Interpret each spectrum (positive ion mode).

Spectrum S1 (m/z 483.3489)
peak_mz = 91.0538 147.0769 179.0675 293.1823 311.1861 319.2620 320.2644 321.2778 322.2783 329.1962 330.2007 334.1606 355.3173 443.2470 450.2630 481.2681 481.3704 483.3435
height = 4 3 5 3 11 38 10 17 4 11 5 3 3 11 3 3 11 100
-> By mass alone: 91.0538 C7H7+. Eluted at 10.1 min.

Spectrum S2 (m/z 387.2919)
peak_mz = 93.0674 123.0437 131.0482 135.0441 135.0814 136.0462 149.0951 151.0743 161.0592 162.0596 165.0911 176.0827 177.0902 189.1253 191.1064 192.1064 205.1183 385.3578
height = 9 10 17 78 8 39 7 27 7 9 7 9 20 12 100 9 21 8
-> Ion formula C25H39O3+; adduct and structure open. A better scan would help confirm this. (p = 0.97). Eluted at 10.1 min.
Ranked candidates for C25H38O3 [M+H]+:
Dexanabinol, CCCCCCC(C)(C)c1cc(O)c2c(c1)OC(C)(C)C1CC=C(CO)CC21 24%
CCCCCCC(C)(C)c1cc(O)c2c(c1)OC(C)(C)C1CCC(C=O)CC21 5%
18-(1,3-benzodioxol-5-yl)octadec-17-en-2-one, CC(=O)CCCCCCCCCCCCCCC=Cc1ccc2c(c1)OCO2 3%
other 68%
Annotated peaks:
123.0437 = C7H7O2+
131.0482 = C9H7O+
135.0441 = C8H7O2+
149.0951 = C10H13O+
151.0743 = C9H11O2+
161.0592 = C10H9O2+
165.0911 = C10H13O2+
177.0902 = C11H13O2+
191.1064 = C12H15O2+ (loss of C13H24O)

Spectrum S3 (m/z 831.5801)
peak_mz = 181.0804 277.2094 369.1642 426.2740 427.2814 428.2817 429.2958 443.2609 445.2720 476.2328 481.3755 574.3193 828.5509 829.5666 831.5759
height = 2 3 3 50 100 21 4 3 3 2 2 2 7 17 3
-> [2M+Na]+ of C25H40O4; a weak lead is 11'-Carboxy-gamma-chromanol, Cc1c(O)cc2c(c1C)OC(C)(CCCC(C)CCCC(C)CCC(=O)O)CC2 or something close to it. This ion alone may not settle the call. (p = 0.63). Eluted at 10.1 min.
Annotated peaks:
429.2958 = C25H42NaO4+
831.5759 = precursor

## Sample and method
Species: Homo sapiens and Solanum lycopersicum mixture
Acquired on: maXis
Material: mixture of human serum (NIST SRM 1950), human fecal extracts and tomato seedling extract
Extract: 70/30 methanol/water, SPE Oasis HLB
Serum percent: 0
Title: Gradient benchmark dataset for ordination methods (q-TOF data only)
